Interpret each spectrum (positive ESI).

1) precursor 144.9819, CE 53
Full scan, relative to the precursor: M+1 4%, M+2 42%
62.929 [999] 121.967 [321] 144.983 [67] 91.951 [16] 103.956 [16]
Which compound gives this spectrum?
Reads as inorganic or metal-containing ion. Retention 1839 s.

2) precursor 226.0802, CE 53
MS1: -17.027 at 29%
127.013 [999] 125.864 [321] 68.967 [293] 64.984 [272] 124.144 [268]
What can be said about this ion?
Tentative composition C12H15ClNO+. What was isolated is the M+2 isotope of that ion. Retention 1837 s.

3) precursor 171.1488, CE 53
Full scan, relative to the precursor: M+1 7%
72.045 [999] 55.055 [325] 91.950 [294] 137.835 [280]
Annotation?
Ion C9H19N2O+, likely [M+H]+ of C9H18N2O; structure open. Retention 1837 s.
Peak formulas, by exact mass: m/z 55.055 C4H7+ | m/z 72.045 C3H6NO+ (C6H13N lost)
Chance of each structure for C9H18N2O [M+H]+: 3-Cyclohexyl-1,1-dimethylurea, CN(C)C(=O)NC1CCCCC1 0.25 | ethyl 2-butylaziridine-1-carboximidate, CCCCC1CN1C(=N)OCC 0.04 | none of these 0.71

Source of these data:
Organism or sample type: Rattus norvegicus
Mass spectrometer: Thermo Q Exactive Orbitrap
Preparation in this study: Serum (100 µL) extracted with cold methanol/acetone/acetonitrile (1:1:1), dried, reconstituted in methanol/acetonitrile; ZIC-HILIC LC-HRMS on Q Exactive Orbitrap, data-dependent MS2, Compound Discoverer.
Dose: 15 mg/kg/day
Time: 3 weeks treatment
Health: control (group housed)
Treatment: fluoxetine
Material: serum
Project: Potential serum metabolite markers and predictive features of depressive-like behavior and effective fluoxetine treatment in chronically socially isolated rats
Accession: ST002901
